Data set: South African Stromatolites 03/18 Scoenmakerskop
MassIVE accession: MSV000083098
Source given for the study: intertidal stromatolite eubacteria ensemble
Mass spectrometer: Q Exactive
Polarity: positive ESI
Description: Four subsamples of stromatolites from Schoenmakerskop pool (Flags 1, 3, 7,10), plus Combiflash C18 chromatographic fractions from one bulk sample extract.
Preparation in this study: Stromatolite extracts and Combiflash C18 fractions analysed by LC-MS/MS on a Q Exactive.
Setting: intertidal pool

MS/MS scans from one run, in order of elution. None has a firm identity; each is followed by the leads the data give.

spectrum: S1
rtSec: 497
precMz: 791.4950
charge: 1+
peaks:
  86.097: 0.05  # C5H12N+
  105.070: 0.06  # C8H9+
  120.081: 1.00  # C8H10N+
  174.128: 0.28  # C12H16N+
  188.143: 0.31  # C13H18N+
  234.113: 0.05  # C13H16NO3+
  234.150: 0.06  # C14H20NO2+
  270.244: 0.09  # C16H32NO2+
  288.159: 0.06  # C17H22NO3+
  305.186: 0.05  # C17H25N2O3+
  319.202: 0.26  # C18H27N2O3+
  373.250: 0.11  # C22H33N2O3+
  401.243: 0.12  # C23H33N2O4+
  417.311: 0.18  # C25H41N2O3+
  513.370: 0.05  # C31H49N2O4+
  616.432: 0.05  # C35H58N3O6+ loss of C10H9NO2
  763.502: 0.27  # C44H67N4O7+ loss of CO
Call: Tentative composition C45H67N4O8+. Confidence 0.61.

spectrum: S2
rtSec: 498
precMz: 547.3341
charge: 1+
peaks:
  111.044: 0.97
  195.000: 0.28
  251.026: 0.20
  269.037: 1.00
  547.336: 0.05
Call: Fragments with one fitting formula: 111.044 C6H7O2+. Tentative formulas, best first: C35H48O3P+ (score 0.31, explains 79%). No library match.

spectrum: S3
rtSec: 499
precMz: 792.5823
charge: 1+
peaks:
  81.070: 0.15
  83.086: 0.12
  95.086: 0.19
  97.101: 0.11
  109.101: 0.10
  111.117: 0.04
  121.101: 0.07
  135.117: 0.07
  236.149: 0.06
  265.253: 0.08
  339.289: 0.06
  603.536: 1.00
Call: Fragments with one fitting formula: 135.117 C10H15+, 121.101 C9H13+, 109.101 C8H13+, 97.101 C7H13+, 95.086 C7H11+, 83.086 C6H11+, 81.070 C6H9+. Formula: undetermined. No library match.

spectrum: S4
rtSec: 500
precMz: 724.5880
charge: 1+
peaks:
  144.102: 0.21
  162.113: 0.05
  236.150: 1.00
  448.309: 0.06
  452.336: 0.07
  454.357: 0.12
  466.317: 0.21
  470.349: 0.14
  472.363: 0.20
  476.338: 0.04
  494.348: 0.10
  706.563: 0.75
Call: Fragments with one fitting formula: 162.113 C7H16NO3+, 144.102 C7H14NO2+. Formula: undetermined. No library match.

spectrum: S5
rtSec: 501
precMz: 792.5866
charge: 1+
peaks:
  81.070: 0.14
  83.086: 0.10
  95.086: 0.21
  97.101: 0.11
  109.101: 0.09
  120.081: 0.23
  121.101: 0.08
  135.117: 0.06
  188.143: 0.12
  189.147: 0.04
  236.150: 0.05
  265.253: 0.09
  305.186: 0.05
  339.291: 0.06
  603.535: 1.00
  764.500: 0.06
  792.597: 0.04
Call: Fragments with one fitting formula: 135.117 C10H15+, 121.101 C9H13+, 120.081 C8H10N+, 109.101 C8H13+, 97.101 C7H13+, 95.086 C7H11+, 83.086 C6H11+, 81.070 C6H9+. Commonly read as 120.081 (phenylalanine immonium), though other structures fit. Formula: undetermined. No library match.

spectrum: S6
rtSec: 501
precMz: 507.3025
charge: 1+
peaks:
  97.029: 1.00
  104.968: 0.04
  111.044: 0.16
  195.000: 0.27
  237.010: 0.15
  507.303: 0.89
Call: Fragments with one fitting formula: 111.044 C6H7O2+, 97.029 C5H5O2+. Tentative formulas, best first: C22H43N4O9+ (score 0.15, explains 70%). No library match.

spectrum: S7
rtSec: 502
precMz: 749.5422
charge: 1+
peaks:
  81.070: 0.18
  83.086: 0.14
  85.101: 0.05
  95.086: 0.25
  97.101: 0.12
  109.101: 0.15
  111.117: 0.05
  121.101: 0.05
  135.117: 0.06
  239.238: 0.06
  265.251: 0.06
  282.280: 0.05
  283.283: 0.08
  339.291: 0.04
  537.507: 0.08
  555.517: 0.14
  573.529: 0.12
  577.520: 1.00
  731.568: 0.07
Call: Fragments with one fitting formula: 135.117 C10H15+, 111.117 C8H15+, 109.101 C8H13+, 97.101 C7H13+, 95.086 C7H11+, 83.086 C6H11+, 81.070 C6H9+. Formula: undetermined. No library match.

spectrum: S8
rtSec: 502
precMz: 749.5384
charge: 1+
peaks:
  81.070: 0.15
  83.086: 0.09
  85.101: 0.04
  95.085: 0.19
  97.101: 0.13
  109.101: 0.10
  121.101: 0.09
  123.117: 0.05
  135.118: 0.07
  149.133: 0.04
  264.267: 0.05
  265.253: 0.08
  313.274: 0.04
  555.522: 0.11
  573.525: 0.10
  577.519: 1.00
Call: Fragments with one fitting formula: 135.118 C10H15+, 123.117 C9H15+, 121.101 C9H13+, 109.101 C8H13+, 97.101 C7H13+, 95.085 C7H11+, 83.086 C6H11+, 81.070 C6H9+. Formula: undetermined. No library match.

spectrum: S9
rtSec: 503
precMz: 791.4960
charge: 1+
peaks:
  86.097: 0.15  # C5H12N+
  105.070: 0.07  # C8H9+
  120.081: 1.00  # C8H10N+
  188.144: 0.56  # C13H18N+
  216.139: 0.05  # C14H18NO+
  220.097: 0.05  # C12H14NO3+
  234.149: 0.08  # C14H20NO2+
  284.259: 0.10  # C17H34NO2+
  288.160: 0.10  # C17H22NO3+
  305.186: 0.26  # C17H25N2O3+
  333.181: 0.05  # C18H25N2O4+
  373.249: 0.13  # C22H33N2O3+
  401.244: 0.10  # C23H33N2O4+
  414.301: 0.04  # C26H40NO3+
  431.327: 0.13  # C26H43N2O3+
  527.385: 0.05  # C32H51N2O4+
  763.501: 0.22  # C44H67N4O7+ loss of CO
Call: Tentative composition C45H67N4O8+. Confidence 0.58.

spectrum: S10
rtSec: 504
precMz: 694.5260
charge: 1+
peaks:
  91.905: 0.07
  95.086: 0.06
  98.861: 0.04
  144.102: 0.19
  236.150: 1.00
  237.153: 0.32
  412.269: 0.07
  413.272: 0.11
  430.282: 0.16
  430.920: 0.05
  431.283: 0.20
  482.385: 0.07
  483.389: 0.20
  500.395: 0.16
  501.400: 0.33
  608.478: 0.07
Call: Fragments with one fitting formula: 144.102 C7H14NO2+, 95.086 C7H11+. Formula: undetermined. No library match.

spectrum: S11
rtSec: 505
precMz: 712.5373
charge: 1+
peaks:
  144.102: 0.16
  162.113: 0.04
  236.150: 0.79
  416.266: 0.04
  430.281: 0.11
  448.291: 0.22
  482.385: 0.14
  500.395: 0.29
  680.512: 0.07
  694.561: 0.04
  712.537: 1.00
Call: Tentative formulas, best first: C40H74NO9+ (score 0.82, explains 86%). If right, neutral C40H73NO9, [M+H]+. Under C40H74NO9+: fragments: 680.512 C39H70NO8+, 500.395 C28H54NO6+, 482.385 C28H52NO5+, 448.291 C22H42NO8+, 430.281 C22H40NO7+, 416.266 C21H38NO7+, 236.150 C10H22NO5+, 162.113 C7H16NO3+, 144.102 C7H14NO2+. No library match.

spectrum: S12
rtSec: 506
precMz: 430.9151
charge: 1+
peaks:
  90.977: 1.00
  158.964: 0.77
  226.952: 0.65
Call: Likely salt cluster ion: C6H6O12Na7+. Confidence 0.84.

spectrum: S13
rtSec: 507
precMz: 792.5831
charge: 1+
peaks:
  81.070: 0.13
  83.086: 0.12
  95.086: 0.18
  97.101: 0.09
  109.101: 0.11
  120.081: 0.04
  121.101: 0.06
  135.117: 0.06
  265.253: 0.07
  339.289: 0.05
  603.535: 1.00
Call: Fragments with one fitting formula: 135.117 C10H15+, 121.101 C9H13+, 109.101 C8H13+, 97.101 C7H13+, 95.086 C7H11+, 83.086 C6H11+, 81.070 C6H9+. Formula: undetermined. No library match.

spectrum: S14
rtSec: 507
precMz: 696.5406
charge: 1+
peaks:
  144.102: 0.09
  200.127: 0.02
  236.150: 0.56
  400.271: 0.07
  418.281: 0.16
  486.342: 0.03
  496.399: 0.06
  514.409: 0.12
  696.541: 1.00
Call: Tentative formulas, best first: C40H74NO8+ (score 0.89, explains 95%). If right, neutral C40H73NO8, [M+H]+. Under C40H74NO8+: assigned ions: 514.409 C29H56NO6+, 496.399 C29H54NO5+, 486.342 C26H48NO7+, 418.281 C21H40NO7+, 400.271 C21H38NO6+, 236.150 C10H22NO5+, 200.127 C10H18NO3+, 144.102 C7H14NO2+. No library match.

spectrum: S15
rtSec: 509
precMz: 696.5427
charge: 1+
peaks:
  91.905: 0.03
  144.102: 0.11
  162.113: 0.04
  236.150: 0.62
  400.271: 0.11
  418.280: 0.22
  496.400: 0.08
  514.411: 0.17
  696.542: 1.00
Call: Tentative formulas, best first: C40H74NO8+ (score 0.84, explains 91%). If right, neutral C40H73NO8, [M+H]+. Under C40H74NO8+: fragment formulas: 514.411 C29H56NO6+, 496.400 C29H54NO5+, 418.280 C21H40NO7+, 400.271 C21H38NO6+, 236.150 C10H22NO5+, 162.113 C7H16NO3+, 144.102 C7H14NO2+. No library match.

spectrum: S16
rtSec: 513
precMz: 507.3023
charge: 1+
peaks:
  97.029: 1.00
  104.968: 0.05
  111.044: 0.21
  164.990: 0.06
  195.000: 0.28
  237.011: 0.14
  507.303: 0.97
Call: Fragments with one fitting formula: 111.044 C6H7O2+, 97.029 C5H5O2+. Tentative formulas, best first: C22H43N4O9+ (score 0.17, explains 77%). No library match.

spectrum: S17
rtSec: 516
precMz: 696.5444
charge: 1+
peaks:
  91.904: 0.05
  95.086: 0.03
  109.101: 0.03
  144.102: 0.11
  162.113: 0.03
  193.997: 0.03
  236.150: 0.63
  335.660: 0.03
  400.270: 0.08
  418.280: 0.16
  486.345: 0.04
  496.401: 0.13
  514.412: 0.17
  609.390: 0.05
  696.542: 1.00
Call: Fragments with one fitting formula: 162.113 C7H16NO3+, 144.102 C7H14NO2+. Tentative formulas, best first: C40H74NO8+ (score 0.21, explains 81%). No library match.

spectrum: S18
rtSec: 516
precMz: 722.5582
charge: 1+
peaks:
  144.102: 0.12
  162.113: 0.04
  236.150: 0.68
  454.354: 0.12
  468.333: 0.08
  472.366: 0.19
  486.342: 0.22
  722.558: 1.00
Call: Fragments with one fitting formula: 162.113 C7H16NO3+, 144.102 C7H14NO2+. Formula: undetermined. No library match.

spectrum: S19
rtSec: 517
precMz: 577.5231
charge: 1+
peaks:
  79.054: 0.05  # C6H7+
  81.070: 0.32  # C6H9+
  83.086: 0.26  # C6H11+
  85.101: 0.15  # C6H13+
  93.070: 0.07  # C7H9+
  95.086: 0.45  # C7H11+
  97.101: 0.19  # C7H13+
  107.086: 0.08  # C8H11+
  109.101: 0.21  # C8H13+
  111.117: 0.09  # C8H15+
  121.029: 0.07  # C7H5O2+
  121.101: 0.13  # C9H13+
  123.117: 0.12  # C9H15+
  135.117: 0.17  # C10H15+
  137.133: 0.05  # C10H17+
  149.132: 0.07  # C11H17+
  239.237: 0.07  # C16H31O+
  265.253: 0.10  # C18H33O+
  577.519: 1.00  # precursor
Call: Tentative composition C37H69O4+.

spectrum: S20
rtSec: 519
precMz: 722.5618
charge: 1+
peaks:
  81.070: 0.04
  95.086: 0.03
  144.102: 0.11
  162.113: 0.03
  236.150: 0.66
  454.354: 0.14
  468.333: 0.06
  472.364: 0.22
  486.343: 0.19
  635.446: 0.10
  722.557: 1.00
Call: Fragments with one fitting formula: 144.102 C7H14NO2+, 81.070 C6H9+. Formula: undetermined. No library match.

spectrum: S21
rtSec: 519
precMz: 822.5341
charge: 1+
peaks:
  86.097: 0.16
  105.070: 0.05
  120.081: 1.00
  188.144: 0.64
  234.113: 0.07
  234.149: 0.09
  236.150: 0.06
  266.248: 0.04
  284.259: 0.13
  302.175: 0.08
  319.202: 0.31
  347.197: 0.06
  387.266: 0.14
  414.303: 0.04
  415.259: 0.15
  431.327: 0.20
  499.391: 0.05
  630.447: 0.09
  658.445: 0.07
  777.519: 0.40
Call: Fragments with one fitting formula: 120.081 C8H10N+, 105.070 C8H9+, 86.097 C5H12N+. Commonly read as 120.081 (phenylalanine immonium), 86.097 (leucine or isoleucine immonium), though other structures fit. Formula: undetermined. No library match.

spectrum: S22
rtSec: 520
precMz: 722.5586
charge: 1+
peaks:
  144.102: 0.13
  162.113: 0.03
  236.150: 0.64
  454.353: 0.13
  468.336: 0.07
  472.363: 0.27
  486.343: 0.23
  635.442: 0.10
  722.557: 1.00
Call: Tentative formulas, best first: C42H76NO8+ (score 0.56, explains 83%). If right, neutral C42H75NO8, [M+H]+. Under C42H76NO8+: peaks explained: 486.343 C26H48NO7+, 472.363 C26H50NO6+, 454.353 C26H48NO5+, 236.150 C10H22NO5+, 162.113 C7H16NO3+, 144.102 C7H14NO2+. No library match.
